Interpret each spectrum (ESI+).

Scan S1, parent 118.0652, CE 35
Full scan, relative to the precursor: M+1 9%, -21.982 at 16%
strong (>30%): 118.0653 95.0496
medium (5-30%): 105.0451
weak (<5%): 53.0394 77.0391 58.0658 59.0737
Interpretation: Best ion formula, uncertain: C8H8N+. Elutes at 1126 s.

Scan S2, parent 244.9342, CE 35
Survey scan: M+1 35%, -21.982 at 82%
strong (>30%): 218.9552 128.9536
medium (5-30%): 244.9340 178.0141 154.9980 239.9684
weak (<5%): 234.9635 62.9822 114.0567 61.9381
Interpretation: Reads as inorganic or metal-containing ion. (p = 0.80). Elutes at 1127 s.

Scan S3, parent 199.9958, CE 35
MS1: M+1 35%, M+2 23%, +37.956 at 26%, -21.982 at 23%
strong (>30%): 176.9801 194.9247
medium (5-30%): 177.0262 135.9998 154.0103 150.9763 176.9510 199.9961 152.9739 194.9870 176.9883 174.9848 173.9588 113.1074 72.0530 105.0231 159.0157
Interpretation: Reads as inorganic or metal-containing ion. (p = 0.80). Elutes at 1127 s.

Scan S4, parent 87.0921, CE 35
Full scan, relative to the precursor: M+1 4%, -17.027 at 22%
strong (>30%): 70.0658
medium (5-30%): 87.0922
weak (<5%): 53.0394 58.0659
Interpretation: Ion C4H11N2+, likely [M+H]+ of C4H10N2; structure open. (p = 0.87). Elutes at 1128 s.
Annotated peaks: m/z 87.0922 C4H11N2+ (precursor); m/z 70.0658 C4H8N+ loss of NH3

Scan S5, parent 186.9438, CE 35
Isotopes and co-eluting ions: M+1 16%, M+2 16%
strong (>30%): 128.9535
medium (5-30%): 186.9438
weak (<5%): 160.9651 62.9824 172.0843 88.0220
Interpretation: Reads as inorganic or metal-containing ion. (p = 0.80). Elutes at 1128 s.

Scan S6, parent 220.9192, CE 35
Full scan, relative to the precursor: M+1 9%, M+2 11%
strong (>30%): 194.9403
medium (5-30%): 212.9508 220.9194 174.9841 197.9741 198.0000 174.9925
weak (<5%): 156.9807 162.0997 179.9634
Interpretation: Reads as inorganic or metal-containing ion. (p = 0.80). Elutes at 1128 s.

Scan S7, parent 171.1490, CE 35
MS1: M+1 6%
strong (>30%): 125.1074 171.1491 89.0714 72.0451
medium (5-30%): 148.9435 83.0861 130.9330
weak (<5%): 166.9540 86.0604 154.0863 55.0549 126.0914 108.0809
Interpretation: Ion C9H19N2O+, likely [M+H]+ of C9H18N2O; structure open. This scan alone may not settle the call. (p = 0.90). Elutes at 1129 s.
Annotated peaks: m/z 171.1491 C9H19N2O+ (precursor); m/z 125.1074 C7H13N2+ loss of C2H6O; m/z 89.0714 C3H9N2O+ loss of C6H10; m/z 83.0861 C6H11+ loss of C3H8N2O; m/z 72.0451 C3H6NO+ loss of C6H13N
Ranked candidates for C9H18N2O [M+H]+: 3-Cyclohexyl-1,1-dimethylurea, CN(C)C(=O)NC1CCCCC1 (14%); other (86%)

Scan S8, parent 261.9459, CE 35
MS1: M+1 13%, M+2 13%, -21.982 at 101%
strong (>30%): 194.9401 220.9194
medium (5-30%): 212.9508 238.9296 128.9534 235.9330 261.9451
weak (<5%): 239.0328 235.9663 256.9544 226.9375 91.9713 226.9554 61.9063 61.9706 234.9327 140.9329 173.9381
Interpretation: Reads as inorganic or metal-containing ion. (p = 0.80). Elutes at 1130 s.

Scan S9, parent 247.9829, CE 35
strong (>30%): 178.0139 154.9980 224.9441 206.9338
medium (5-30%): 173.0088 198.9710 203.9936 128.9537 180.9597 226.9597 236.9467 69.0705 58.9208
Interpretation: Fragments with one fitting formula: 173.0088 C6H5O6+. The spectrum may be mixed. Elutes at 1132 s.

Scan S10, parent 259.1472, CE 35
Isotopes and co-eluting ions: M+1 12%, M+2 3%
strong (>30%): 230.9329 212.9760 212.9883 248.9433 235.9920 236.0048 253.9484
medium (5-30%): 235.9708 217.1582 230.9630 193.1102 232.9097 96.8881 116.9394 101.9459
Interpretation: Reads as inorganic or metal-containing ion. This scan alone may not settle the call. (p = 0.78). Elutes at 1133 s.

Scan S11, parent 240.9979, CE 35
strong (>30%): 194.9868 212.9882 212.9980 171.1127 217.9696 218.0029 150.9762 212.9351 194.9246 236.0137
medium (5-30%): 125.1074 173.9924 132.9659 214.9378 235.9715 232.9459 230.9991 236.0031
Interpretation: Unknown. The spectrum may be mixed. Elutes at 1133 s.

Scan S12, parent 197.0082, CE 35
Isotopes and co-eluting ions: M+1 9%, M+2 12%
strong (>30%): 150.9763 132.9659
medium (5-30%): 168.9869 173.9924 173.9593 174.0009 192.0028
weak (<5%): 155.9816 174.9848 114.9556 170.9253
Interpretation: Reads as inorganic or metal-containing ion. (p = 0.80). Elutes at 1134 s.

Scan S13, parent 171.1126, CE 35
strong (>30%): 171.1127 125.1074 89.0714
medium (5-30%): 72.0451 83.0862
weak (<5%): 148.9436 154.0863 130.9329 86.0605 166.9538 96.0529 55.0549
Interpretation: Ion C8H15N2O2+, likely [M+H]+ of C8H14N2O2; structure open. Likely class: Carboxylic acids and derivatives. (p = 0.83) The spectrum may be mixed. Elutes at 1135 s.
Annotated peaks: m/z 171.1127 C8H15N2O2+ (precursor); m/z 154.0863 C8H12NO2+ loss of NH3; m/z 125.1074 C7H13N2+ loss of CH2O2; m/z 89.0714 C3H9N2O+ loss of C5H6O; m/z 83.0862 C6H11+ loss of C2H4N2O2; m/z 72.0451 C3H6NO+ loss of C5H9NO

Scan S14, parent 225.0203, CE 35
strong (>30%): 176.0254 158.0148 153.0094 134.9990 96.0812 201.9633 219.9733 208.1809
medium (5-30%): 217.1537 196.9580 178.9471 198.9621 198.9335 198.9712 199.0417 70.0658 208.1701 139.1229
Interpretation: Unassigned. The spectrum may be mixed. Elutes at 1135 s.

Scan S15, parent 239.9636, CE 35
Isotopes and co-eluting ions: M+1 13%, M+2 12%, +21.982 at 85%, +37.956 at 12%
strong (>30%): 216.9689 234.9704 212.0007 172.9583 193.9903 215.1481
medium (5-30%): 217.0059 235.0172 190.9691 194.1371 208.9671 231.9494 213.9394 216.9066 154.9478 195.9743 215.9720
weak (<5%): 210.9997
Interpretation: Reads as inorganic or metal-containing ion. (p = 0.80). Elutes at 1136 s.

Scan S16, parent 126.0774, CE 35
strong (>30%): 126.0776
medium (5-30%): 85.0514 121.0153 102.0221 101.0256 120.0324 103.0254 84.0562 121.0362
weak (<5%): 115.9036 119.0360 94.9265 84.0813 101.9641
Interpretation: Composition C4H8N5+; not identified further. The spectrum may be mixed. Elutes at 1137 s.

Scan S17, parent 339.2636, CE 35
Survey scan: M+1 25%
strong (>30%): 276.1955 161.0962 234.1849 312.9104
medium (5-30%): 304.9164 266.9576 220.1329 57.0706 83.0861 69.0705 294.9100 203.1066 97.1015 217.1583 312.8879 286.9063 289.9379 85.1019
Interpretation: Fragments with one fitting formula: 97.1015 C7H13+, 83.0861 C6H11+. Elutes at 1138 s.

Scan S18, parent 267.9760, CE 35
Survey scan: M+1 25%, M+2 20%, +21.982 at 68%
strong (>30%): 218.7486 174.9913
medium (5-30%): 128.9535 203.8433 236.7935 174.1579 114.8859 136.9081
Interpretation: Reads as inorganic or metal-containing ion. (p = 0.65). Elutes at 1139 s.

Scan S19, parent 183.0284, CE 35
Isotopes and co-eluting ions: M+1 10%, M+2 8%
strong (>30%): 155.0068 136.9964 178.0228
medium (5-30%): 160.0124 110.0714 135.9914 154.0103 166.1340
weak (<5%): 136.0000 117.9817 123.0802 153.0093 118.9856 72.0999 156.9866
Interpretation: Not annotated. Elutes at 1141 s.

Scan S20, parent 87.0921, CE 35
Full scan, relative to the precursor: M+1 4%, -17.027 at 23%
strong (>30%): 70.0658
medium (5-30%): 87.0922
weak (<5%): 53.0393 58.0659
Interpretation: Ion C4H11N2+, likely [M+H]+ of C4H10N2; structure open. (p = 0.85). Elutes at 1142 s.
Annotated peaks: m/z 87.0922 C4H11N2+ (precursor); m/z 70.0658 C4H8N+ loss of NH3
Ranked candidates for C4H10N2 [M+H]+: 2-methylprop-1-ene-1,1-diamine, CC(C)=C(N)N (11%); 1-imino-2-methylpropan-2-amine, CC(C)(N)C=N (4%); but-3-ene-1,1-diamine, C=CCC(N)N (4%); 2-(methylideneamino)propan-2-amine, C=NC(C)(C)N (4%); pyrrolidin-3-amine, NC1CCNC1 (3%); other (74%)

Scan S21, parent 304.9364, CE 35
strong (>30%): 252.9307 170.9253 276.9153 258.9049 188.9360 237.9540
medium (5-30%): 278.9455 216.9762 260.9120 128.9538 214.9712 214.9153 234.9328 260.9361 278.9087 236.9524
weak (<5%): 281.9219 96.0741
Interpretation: Reads as inorganic or metal-containing ion. (p = 0.80). Elutes at 1143 s.

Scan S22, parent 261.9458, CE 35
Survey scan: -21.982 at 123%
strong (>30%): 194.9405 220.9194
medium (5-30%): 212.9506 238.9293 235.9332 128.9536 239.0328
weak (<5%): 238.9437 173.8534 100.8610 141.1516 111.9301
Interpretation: Reads as inorganic or metal-containing ion. (p = 0.80). Elutes at 1143 s.

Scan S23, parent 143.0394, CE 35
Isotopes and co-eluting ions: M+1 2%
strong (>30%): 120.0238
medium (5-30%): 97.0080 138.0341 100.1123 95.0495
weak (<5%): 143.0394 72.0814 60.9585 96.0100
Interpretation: Fragments with one fitting formula: 95.0495 C6H7O+. Elutes at 1143 s.

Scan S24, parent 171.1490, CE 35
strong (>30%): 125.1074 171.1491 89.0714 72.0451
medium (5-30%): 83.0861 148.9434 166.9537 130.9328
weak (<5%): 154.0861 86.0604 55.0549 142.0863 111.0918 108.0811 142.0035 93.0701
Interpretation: Ion C9H19N2O+, likely [M+H]+ of C9H18N2O; structure open. This scan alone may not settle the call. (p = 0.90) The spectrum may be mixed. Elutes at 1144 s.
Annotated peaks: m/z 171.1491 C9H19N2O+ (precursor); m/z 125.1074 C7H13N2+ loss of C2H6O; m/z 89.0714 C3H9N2O+ loss of C6H10; m/z 83.0861 C6H11+ loss of C3H8N2O; m/z 72.0451 C3H6NO+ loss of C6H13N
Ranked candidates for C9H18N2O [M+H]+: 3-Cyclohexyl-1,1-dimethylurea, CN(C)C(=O)NC1CCCCC1 (14%); other (86%)

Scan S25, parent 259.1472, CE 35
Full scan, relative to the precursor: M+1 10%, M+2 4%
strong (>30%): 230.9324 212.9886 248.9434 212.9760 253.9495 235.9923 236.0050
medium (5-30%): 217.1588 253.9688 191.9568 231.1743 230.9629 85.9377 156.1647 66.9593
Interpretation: Reads as inorganic or metal-containing ion. This scan alone may not settle the call. (p = 0.78). Elutes at 1144 s.

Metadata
Mass spectrometer: Q Exactive
Material: marine particulate matter on filter
Setting: Puget Sound seawater, 8 m depth, summer
Time: 6 hours
Dose: 90 nM
Treatment: 13C7,15N-labelled homarine
Method: HILIC positive mode DDA
Latitude and longitude as deposited: 48.15 N, 123.01 W
Dataset: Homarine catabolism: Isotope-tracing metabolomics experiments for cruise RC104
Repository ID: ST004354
